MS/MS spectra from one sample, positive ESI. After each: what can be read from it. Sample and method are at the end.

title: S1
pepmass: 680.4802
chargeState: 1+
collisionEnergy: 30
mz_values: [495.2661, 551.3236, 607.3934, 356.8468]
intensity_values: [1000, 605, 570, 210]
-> Ion formula probably C42H67NO4P+. A better scan would help confirm this. RT = 941 s

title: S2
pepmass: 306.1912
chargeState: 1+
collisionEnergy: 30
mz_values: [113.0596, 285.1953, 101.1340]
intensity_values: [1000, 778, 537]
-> Ion formula probably C14H28NO6+. Another ion of the same compound would help confirm this. RT = 942 s

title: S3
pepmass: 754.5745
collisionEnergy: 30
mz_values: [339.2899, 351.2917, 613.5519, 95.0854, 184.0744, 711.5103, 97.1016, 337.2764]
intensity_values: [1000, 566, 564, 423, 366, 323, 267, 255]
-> Composition C43H81NO7P+; not identified further. RT = 942 s

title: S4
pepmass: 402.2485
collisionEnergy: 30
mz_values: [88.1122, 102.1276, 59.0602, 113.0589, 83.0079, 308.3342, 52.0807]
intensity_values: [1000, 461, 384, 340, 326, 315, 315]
annotation: ["C5H14N+", "C6H16N+", null, "C6H9O2+", null, null, null]
-> Ion formula probably C20H36NO7+. A better scan would help confirm this. (p = 0.71) The spectrum may be mixed. RT = 942 s

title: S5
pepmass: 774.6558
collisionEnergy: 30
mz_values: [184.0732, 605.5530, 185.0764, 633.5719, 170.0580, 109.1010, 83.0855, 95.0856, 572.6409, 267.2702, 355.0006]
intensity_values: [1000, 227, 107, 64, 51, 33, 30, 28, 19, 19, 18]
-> Likely the lipid SM 39:1;O2 (C44H89N2O6P, [M+H]+). What was isolated is the M+1 isotope of that ion. (p = 0.82) The spectrum may be mixed. RT = 942 s

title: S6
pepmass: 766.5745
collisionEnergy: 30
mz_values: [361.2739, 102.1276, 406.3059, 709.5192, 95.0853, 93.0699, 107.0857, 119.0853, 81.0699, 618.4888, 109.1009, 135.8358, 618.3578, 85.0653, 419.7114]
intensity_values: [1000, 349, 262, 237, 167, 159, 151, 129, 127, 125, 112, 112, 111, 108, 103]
annotation: ["C23H37O3+", "C6H16N+", "C25H42O4+•", null, "C7H11+", "C7H9+", "C8H11+", "C9H11+", "C6H9+", "C41H64NO3+ (C3H17O4P lost)", "C8H13+", null, null, "C5H9O+", null]
-> Ion formula probably C44H81NO7P+. Class: Glycerophospholipids. (p = 0.89). RT = 943 s

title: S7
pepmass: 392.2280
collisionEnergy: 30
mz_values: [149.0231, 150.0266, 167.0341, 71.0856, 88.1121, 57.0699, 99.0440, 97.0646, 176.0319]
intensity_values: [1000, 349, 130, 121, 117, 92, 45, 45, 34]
annotation: ["C8H5O3+", null, "C8H7O4+", "C5H11+", null, "C4H9+", "C5H7O2+", "C6H9O+", null]
-> Ion formula probably C18H34NO8+. The call may need more than this one scan. (p = 0.73) The spectrum may be mixed. RT = 943 s

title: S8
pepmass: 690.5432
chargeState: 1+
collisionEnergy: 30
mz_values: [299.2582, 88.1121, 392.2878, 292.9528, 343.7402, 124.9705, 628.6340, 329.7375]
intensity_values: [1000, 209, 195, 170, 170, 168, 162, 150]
annotation: ["C18H35O3+", null, null, null, null, null, null, null]
-> Ion formula probably C38H77NO7P+. Class: Glycerophospholipids. (p = 0.75). RT = 943 s

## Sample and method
MS platform: Thermo Orbitrap ID-X Tribrid
Run type: pooled QC
Method: positive mode lipidomics, C18
Sample: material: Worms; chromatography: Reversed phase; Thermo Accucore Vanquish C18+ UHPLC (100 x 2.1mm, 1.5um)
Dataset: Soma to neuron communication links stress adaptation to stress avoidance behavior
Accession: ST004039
